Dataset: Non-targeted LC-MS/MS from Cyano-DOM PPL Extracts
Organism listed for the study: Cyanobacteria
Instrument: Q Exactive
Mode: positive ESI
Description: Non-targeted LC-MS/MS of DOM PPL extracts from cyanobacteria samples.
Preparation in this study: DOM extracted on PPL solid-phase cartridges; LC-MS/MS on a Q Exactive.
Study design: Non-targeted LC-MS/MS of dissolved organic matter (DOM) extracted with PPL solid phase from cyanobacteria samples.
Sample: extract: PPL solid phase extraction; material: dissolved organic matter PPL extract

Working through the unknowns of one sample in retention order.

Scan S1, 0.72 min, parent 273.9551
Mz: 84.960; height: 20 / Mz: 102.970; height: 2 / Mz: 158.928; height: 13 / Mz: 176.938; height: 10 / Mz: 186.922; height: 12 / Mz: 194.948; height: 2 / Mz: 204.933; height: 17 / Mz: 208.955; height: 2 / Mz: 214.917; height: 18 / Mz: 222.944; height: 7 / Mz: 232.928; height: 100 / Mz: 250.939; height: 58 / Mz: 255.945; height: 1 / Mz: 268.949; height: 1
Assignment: Likely inorganic or metal-containing ion. (p = 0.80)

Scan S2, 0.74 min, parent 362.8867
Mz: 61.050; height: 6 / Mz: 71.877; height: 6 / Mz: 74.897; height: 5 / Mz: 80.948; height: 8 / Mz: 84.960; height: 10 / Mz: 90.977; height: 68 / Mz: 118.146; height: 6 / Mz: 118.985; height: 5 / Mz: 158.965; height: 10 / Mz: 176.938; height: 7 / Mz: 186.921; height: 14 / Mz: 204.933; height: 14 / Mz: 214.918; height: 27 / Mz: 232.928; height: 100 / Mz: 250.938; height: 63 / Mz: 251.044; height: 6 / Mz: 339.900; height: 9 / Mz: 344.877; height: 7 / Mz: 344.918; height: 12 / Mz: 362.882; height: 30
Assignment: Likely inorganic or metal-containing ion. (p = 0.80)

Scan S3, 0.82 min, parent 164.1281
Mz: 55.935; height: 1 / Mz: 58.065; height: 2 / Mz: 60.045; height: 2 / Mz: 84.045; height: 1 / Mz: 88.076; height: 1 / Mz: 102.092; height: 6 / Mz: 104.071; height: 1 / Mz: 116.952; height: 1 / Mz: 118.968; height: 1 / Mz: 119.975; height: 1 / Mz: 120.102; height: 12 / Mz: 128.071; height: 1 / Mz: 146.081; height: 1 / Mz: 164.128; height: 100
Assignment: [M]+ of C7H18NO3, probably tris(2-hydroxyethyl)-methylazanium, C[N+](CCO)(CCO)CCO. Class: Organonitrogen compounds. (p = 0.72).
Assigned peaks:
m/z 58.065 C3H8N+
m/z 60.045 C2H6NO+
m/z 84.045 C4H6NO+
m/z 88.076 C4H10NO+
m/z 102.092 C5H12NO+
m/z 104.071 C4H10NO2+
m/z 120.102 C5H14NO2+
m/z 164.128 precursor
Structure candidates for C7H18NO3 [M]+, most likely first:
72% tris(2-hydroxyethyl)-methylazanium, C[N+](CCO)(CCO)CCO
28% something else

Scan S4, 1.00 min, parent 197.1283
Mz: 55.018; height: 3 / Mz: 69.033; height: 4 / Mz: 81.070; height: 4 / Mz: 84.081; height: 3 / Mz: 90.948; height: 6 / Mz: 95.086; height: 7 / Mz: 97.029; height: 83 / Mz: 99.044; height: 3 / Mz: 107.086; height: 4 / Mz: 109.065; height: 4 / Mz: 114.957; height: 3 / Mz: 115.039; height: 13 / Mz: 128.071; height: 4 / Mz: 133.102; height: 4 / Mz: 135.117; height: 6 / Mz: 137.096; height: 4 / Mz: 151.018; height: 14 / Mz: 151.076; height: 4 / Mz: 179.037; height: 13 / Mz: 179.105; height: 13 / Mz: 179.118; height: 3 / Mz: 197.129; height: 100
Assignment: Tentative composition C10H17N2O2+. This spectrum alone may not be enough to confirm it. (p = 0.58).
Assigned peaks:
m/z 69.033 C4H5O+
m/z 81.070 C6H9+
m/z 84.081 C5H10N+
m/z 95.086 C7H11+
m/z 97.029 C5H5O2+
m/z 99.044 C5H7O2+
m/z 107.086 C8H11+
m/z 109.065 C7H9O+
m/z 128.071 C6H10NO2+
m/z 137.096 C9H13O+
m/z 197.129 precursor

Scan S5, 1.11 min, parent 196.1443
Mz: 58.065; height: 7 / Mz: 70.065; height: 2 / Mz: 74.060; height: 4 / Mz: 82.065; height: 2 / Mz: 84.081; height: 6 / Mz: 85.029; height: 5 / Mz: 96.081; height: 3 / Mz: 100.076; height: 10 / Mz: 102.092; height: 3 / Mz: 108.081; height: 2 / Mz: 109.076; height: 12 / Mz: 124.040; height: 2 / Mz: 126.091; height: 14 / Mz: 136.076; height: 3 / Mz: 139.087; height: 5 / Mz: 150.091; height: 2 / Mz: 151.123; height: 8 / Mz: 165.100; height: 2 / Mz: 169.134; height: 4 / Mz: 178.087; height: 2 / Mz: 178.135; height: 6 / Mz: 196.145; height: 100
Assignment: Tentative formulas, best first: C10H18N3O+ (88% of fragment height). Top candidate: [M+H]+ of C10H17N3O. Under C10H18N3O+: fragment formulas: 178.135 C10H16N3+, 169.134 C9H17N2O+, 151.123 C9H15N2+, 150.091 C9H12NO+, 139.087 C7H11N2O+, 136.076 C8H10NO+, 126.091 C7H12NO+, 109.076 C6H9N2+, 108.081 C7H10N+, 102.092 C5H12NO+, 100.076 C5H10NO+, 96.081 C6H10N+, 84.081 C5H10N+, 82.065 C5H8N+, 74.060 C3H8NO+, 70.065 C4H8N+, 58.065 C3H8N+. Losses from the precursor: H2O to 178.135, HCN to 169.134, CH3NO to 151.123.

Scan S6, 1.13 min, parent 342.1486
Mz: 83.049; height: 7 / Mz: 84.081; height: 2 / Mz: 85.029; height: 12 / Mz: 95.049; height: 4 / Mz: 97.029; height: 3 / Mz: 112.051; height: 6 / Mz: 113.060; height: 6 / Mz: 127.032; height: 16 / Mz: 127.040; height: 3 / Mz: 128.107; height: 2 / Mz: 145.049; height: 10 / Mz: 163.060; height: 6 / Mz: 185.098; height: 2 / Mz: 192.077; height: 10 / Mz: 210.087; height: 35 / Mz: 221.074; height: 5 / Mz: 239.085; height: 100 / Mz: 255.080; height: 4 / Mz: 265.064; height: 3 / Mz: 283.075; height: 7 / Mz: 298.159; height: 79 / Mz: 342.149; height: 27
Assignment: Tentative composition C15H24N3O4S+. (p = 0.81).
Assigned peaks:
m/z 83.049 C5H7O+
m/z 85.029 C4H5O2+
m/z 95.049 C6H7O+
m/z 112.051 C4H6N3O+
m/z 113.060 C6H9O2+
m/z 127.032 C5H7N2S+
m/z 145.049 C6H9O4+
m/z 192.077 C9H10N3O2+
m/z 210.087 C9H12N3O3+
m/z 221.074 C11H13N2OS+
m/z 239.085 C11H15N2O2S+
m/z 255.080 C11H15N2O3S+
m/z 283.075 C12H15N2O4S+
m/z 298.159 C14H24N3O2S+
m/z 342.149 precursor

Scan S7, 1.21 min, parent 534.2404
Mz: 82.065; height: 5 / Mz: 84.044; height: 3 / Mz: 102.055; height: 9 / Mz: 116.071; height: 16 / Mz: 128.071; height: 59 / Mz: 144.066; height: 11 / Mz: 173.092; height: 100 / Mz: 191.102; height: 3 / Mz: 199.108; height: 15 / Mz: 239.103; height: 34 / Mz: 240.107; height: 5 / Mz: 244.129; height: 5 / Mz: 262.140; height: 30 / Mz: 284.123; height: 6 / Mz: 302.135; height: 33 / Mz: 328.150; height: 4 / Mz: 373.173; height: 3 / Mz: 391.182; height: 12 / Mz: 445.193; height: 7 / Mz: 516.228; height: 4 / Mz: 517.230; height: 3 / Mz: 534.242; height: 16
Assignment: By mass alone: 173.092 C7H13N2O3+, 144.066 C6H10NO3+, 128.071 C6H10NO2+, 116.071 C5H10NO2+, 102.055 C4H8NO2+.

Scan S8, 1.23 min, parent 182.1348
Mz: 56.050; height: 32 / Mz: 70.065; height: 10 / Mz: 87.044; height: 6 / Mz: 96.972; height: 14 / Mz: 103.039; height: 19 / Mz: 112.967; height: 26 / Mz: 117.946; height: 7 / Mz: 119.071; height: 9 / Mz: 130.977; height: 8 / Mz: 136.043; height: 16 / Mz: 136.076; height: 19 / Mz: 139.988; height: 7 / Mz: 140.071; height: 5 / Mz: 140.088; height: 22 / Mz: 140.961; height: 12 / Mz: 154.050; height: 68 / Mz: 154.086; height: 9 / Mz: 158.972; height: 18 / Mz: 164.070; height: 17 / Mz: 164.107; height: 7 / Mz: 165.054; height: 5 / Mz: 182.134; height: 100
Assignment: Losses from the precursor: C3H6 to 140.088.

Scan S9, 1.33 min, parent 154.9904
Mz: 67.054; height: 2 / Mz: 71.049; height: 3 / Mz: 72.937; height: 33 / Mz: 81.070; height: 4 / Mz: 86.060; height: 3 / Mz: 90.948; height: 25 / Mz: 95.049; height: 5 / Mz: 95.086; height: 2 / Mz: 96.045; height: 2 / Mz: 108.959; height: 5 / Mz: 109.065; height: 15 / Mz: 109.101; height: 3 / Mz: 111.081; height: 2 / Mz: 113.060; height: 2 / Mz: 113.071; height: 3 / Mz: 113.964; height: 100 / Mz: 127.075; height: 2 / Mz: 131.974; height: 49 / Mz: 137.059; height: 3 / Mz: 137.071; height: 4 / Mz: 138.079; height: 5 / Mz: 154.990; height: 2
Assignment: Likely inorganic or metal-containing ion. (p = 0.80)

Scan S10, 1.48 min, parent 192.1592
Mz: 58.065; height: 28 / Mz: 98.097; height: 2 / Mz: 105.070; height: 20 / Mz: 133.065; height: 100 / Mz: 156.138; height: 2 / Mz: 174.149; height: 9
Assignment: The ion is C9H22NO3+.

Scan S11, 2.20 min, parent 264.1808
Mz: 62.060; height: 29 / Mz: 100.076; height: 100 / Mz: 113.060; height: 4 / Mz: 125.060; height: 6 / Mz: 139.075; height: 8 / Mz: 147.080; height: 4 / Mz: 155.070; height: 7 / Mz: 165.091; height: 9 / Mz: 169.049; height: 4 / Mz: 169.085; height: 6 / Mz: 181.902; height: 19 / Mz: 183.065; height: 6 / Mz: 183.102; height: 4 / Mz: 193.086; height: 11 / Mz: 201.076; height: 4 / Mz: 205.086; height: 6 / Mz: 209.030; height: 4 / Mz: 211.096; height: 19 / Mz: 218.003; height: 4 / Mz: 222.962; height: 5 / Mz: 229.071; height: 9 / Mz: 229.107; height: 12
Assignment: Tentative composition C12H26NO5+. (p = 0.64).
Assigned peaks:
m/z 62.060 C2H8NO+
m/z 100.076 C5H10NO+
m/z 113.060 C6H9O2+
m/z 125.060 C7H9O2+
m/z 139.075 C8H11O2+
m/z 147.080 C10H11O+
m/z 165.091 C10H13O2+
m/z 169.085 C9H13O3+
m/z 183.102 C10H15O3+

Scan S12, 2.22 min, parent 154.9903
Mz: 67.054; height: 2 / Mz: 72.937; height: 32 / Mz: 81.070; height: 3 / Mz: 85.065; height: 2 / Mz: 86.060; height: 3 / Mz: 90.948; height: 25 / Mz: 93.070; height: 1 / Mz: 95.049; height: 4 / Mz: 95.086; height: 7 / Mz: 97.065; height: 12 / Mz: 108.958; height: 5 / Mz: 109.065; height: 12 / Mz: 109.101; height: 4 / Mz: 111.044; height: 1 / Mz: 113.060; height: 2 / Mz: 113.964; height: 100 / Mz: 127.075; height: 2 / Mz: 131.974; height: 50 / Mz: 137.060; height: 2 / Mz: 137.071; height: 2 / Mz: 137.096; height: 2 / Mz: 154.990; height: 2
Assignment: Likely inorganic or metal-containing ion. (p = 0.80)

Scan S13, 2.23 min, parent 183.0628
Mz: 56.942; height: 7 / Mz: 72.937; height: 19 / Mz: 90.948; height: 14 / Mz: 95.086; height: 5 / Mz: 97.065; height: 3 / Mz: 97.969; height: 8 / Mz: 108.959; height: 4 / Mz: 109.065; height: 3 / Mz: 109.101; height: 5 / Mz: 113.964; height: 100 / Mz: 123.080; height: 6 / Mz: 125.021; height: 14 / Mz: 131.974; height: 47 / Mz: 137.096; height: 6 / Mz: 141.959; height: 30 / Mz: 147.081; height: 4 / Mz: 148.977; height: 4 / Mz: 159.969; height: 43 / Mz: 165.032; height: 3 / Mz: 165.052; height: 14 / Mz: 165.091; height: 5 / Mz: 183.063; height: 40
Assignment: Tentative composition C7H12NaO4+. Much of the strong signal is not assigned to this ion.

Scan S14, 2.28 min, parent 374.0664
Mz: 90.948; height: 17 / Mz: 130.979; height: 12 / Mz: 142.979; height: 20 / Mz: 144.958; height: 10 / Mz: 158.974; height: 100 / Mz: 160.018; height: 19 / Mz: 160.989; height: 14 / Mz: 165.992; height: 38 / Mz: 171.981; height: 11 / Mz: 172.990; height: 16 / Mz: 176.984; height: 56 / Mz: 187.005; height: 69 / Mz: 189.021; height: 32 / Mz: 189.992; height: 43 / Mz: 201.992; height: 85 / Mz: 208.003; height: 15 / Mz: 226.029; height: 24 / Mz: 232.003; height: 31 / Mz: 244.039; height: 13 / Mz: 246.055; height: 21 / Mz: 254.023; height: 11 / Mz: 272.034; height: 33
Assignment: Reads as iron adduct ion (FeC14H22O8+). (p = 0.81)

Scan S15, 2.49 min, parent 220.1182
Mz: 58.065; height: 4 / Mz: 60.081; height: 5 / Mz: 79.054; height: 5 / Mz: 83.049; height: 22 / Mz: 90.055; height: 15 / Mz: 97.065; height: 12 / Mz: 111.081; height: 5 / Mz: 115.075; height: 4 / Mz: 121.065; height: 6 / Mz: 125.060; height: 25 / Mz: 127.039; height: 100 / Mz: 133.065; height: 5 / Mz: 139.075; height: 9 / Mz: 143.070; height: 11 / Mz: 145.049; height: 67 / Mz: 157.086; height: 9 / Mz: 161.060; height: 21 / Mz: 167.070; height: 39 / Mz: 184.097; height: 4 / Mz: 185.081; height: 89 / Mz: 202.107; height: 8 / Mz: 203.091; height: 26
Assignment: Tentatively pantothenic acid, CC(C)(CO)C(O)C(=O)NCCC(=O)O or a related isomer (C9H17NO5, [M+H]+). (p = 0.68).
Assigned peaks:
m/z 58.065 C3H8N+
m/z 60.081 C3H10N+
m/z 79.054 C6H7+
m/z 83.049 C5H7O+
m/z 90.055 C3H8NO2+
m/z 97.065 C6H9O+
m/z 111.081 C7H11O+
m/z 115.075 C6H11O2+
m/z 121.065 C8H9O+
m/z 125.060 C7H9O2+
m/z 127.039 C6H7O3+
m/z 139.075 C8H11O2+
m/z 143.070 C7H11O3+
m/z 145.049 C6H9O4+
m/z 157.086 C8H13O3+
m/z 167.070 C9H11O3+
m/z 185.081 C9H13O4+
m/z 202.107 C9H16NO4+
m/z 203.091 C9H15O5+
Structure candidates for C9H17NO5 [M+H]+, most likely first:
36% pantothenic acid, CC(C)(CO)C(O)C(=O)NCCC(=O)O
3% CC(C)(CO)C(O)C(=O)OCCC(N)=O
61% something else

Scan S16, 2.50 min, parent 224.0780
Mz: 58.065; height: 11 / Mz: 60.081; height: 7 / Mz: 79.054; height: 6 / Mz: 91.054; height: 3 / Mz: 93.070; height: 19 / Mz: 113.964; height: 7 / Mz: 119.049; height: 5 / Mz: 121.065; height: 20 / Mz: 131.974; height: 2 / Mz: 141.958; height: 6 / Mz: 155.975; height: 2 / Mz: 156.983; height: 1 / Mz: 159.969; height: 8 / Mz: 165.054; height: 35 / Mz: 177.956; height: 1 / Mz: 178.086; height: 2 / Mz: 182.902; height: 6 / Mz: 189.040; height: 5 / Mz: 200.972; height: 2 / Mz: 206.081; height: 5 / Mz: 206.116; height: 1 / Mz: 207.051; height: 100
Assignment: Tentative composition C8H10N5O3+. This ion alone may not settle the call. (p = 0.59).
Assigned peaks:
m/z 189.040 C8H5N4O2+
m/z 207.051 C8H7N4O3+

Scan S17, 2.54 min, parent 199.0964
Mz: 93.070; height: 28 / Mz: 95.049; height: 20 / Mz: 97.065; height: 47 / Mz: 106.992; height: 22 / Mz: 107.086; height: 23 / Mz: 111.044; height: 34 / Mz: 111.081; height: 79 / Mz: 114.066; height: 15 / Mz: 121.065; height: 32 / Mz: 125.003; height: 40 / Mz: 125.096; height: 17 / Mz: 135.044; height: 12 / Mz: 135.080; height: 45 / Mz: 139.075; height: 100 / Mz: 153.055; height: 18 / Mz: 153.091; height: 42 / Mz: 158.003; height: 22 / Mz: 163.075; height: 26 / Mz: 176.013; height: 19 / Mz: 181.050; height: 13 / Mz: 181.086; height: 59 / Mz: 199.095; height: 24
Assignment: C10H15O4+; most likely C10H14O4 as [M+H]+. No structure assigned. (p = 0.76).
Assigned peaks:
m/z 93.070 C7H9+
m/z 95.049 C6H7O+
m/z 97.065 C6H9O+
m/z 107.086 C8H11+
m/z 111.044 C6H7O2+
m/z 111.081 C7H11O+
m/z 121.065 C8H9O+
m/z 125.096 C8H13O+
m/z 135.044 C8H7O2+
m/z 135.080 C9H11O+
m/z 139.075 C8H11O2+
m/z 153.055 C8H9O3+
m/z 153.091 C9H13O2+
m/z 163.075 C10H11O2+
m/z 181.086 C10H13O3+
m/z 199.095 precursor

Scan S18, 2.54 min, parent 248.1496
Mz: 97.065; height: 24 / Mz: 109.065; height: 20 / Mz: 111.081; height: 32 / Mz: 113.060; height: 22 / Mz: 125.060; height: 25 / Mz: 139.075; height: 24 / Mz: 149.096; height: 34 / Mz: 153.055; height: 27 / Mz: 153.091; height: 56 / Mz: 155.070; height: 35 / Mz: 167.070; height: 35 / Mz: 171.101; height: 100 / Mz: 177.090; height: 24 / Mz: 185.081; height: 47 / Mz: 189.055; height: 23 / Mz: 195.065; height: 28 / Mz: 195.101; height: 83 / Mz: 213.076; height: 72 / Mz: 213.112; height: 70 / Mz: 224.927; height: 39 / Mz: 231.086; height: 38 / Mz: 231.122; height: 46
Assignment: C11H22NO5+; most likely C11H18O5 as [M+NH4]+. No structure assigned. (p = 0.86).
Assigned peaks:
m/z 97.065 C6H9O+
m/z 109.065 C7H9O+
m/z 111.081 C7H11O+
m/z 113.060 C6H9O2+
m/z 125.060 C7H9O2+
m/z 139.075 C8H11O2+
m/z 149.096 C10H13O+
m/z 153.055 C8H9O3+
m/z 153.091 C9H13O2+
m/z 155.070 C8H11O3+
m/z 167.070 C9H11O3+
m/z 171.101 C9H15O3+
m/z 177.090 C11H13O2+
m/z 185.081 C9H13O4+
m/z 195.101 C11H15O3+
m/z 213.112 C11H17O4+
m/z 231.122 C11H19O5+

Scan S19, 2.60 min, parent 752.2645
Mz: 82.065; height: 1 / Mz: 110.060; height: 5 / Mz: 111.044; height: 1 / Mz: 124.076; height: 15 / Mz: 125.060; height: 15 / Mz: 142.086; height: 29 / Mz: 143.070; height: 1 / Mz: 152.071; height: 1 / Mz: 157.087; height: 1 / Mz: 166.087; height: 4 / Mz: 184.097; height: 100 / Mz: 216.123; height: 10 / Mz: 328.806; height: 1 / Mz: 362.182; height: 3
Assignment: Tentative formulas, best first: C28H50NO20S+ (95% of fragment height); C24H50NO25+ (95% of fragment height). By mass alone: 142.086 C7H12NO2+, 124.076 C7H10NO+.

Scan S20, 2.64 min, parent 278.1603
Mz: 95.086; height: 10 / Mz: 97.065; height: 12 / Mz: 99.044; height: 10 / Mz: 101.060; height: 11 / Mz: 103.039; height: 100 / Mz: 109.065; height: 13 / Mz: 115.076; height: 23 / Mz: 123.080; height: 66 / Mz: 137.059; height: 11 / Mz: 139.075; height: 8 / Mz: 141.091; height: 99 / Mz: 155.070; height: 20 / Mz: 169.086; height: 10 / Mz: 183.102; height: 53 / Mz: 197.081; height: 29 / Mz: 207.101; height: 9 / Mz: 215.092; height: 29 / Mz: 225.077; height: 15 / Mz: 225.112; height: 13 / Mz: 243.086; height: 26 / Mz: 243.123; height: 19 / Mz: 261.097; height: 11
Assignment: C12H24NO6+; most likely C12H20O6 as [M+NH4]+. No structure assigned. (p = 0.86).
Assigned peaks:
m/z 95.086 C7H11+
m/z 97.065 C6H9O+
m/z 99.044 C5H7O2+
m/z 101.060 C5H9O2+
m/z 103.039 C4H7O3+
m/z 109.065 C7H9O+
m/z 115.076 C6H11O2+
m/z 137.059 C8H9O2+
m/z 139.075 C8H11O2+
m/z 141.091 C8H13O2+
m/z 169.086 C9H13O3+
m/z 183.102 C10H15O3+
m/z 197.081 C10H13O4+
m/z 207.101 C12H15O3+
m/z 215.092 C10H15O5+
m/z 225.112 C12H17O4+
m/z 243.123 C12H19O5+

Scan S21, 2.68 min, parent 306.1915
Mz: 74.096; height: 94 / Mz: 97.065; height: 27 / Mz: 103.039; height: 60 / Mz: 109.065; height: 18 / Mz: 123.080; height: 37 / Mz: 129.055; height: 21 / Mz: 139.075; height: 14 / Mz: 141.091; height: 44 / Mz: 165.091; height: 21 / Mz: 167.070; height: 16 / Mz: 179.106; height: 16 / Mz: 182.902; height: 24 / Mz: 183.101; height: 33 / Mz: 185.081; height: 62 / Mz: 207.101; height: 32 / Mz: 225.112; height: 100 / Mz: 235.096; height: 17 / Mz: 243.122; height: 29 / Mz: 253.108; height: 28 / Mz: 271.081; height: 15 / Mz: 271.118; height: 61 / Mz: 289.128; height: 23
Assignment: Tentative composition C14H28NO6+. (p = 0.51).
Assigned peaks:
m/z 74.096 C4H12N+
m/z 97.065 C6H9O+
m/z 103.039 C4H7O3+
m/z 109.065 C7H9O+
m/z 129.055 C6H9O3+
m/z 139.075 C8H11O2+
m/z 141.091 C8H13O2+
m/z 165.091 C10H13O2+
m/z 167.070 C9H11O3+
m/z 179.106 C11H15O2+
m/z 207.101 C12H15O3+
m/z 225.112 C12H17O4+
m/z 243.122 C12H19O5+

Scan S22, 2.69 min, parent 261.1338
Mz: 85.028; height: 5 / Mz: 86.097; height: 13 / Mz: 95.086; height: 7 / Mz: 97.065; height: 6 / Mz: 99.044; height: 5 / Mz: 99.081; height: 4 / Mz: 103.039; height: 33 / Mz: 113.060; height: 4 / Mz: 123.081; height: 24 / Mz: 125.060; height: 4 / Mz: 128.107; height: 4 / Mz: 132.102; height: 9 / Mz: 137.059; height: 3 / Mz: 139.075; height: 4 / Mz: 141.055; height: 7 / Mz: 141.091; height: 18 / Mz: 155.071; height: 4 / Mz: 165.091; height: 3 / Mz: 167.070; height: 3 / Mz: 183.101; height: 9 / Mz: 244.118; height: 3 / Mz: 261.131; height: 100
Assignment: Losses from the precursor: C6H10O5 to 99.081. By mass alone: 155.071 C8H11O3+, 125.060 C7H9O2+, 113.060 C6H9O2+, 103.039 C4H7O3+, 99.081 C6H11O+, 99.044 C5H7O2+, 97.065 C6H9O+, 95.086 C7H11+, 86.097 C5H12N+, 85.028 C4H5O2+. Commonly read as 86.097 (leucine or isoleucine immonium), though other structures fit.
